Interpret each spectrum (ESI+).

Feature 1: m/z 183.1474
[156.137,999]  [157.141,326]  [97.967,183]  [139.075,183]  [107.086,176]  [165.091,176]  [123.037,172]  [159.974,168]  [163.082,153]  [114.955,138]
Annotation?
Ion formula C10H19N2O+; adduct and structure open. A better scan would help confirm this. Retention time: 3.8 min.

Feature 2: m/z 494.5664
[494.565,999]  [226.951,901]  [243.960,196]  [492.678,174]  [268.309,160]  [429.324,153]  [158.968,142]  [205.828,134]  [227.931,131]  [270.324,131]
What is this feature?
Reads as inorganic or metal-containing ion. Retention time: 9.7 min.

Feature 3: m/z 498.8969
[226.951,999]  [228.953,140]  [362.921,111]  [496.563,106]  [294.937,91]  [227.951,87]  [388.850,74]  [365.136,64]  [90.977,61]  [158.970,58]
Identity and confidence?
Reads as inorganic or metal-containing ion. Retention time: 9.9 min.

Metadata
Species: Homo sapiens
MS platform: maXis
Run details: clinical group: healthy; method: electrospray ionization (positive), C18 reverse phase, maXis Impact; extract: ethanol-water (1:1); material: skin swab
Project: 3D molecular analysis of skin surface -man -Woman. MS/MS Data
